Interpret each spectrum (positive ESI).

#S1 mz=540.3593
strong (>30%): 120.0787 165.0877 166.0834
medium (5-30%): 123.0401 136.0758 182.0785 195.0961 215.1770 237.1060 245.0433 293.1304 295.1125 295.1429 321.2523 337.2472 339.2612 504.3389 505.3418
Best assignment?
Losses from the precursor: 2 H2O to 504.3389. Elutes at 405 s.

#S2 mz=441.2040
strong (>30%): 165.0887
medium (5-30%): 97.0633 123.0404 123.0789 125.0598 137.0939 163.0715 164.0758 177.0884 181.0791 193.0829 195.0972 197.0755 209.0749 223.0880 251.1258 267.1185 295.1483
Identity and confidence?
Losses from the precursor: C6H10O4 to 295.1483. Elutes at 413 s.

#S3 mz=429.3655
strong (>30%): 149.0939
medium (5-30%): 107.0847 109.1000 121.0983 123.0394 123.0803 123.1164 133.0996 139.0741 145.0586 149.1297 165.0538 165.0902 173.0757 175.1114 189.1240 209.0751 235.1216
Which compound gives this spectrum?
Low-mass fragments fit 123.1164 C9H15+. Elutes at 418 s.

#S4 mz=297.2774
strong (>30%): 69.0699 [C5H9+] 79.0543 [C6H7+] 81.0699 [C6H9+] 83.0859 [C6H11+] 93.0693 [C7H9+] 95.0848 [C7H11+] 97.0643 [C6H9O+] 97.1015 [C7H13+] 107.0849 [C8H11+ loss of C11H26O2] 109.1011 [C8H13+ loss of C11H24O2] 111.0804 [C7H11O+ loss of C12H26O] 121.1007 [C9H13+ loss of C10H24O2] 135.1160 [C10H15+ loss of C9H22O2] 149.1320 [C11H17+ loss of C8H20O2] 163.1473 [C12H19+ loss of C7H18O2]
medium (5-30%): 123.0793 179.0669 247.2400 [C18H31+ loss of CH6O2]
Annotation?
Likely formula C19H36O2 ([M+H]+, ion C19H37O2+). Elutes at 510 s.

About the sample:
Source: Homo sapiens
Instrument: maXis
Sample: method: C18 RP-UHPLC, positive ESI, Bruker maXis Impact HD; extract: 90% ethanol, resuspended in 50% methanol; material: feces (swab extract)
Study: feeding study
Tags: human, fecal, swab wash test
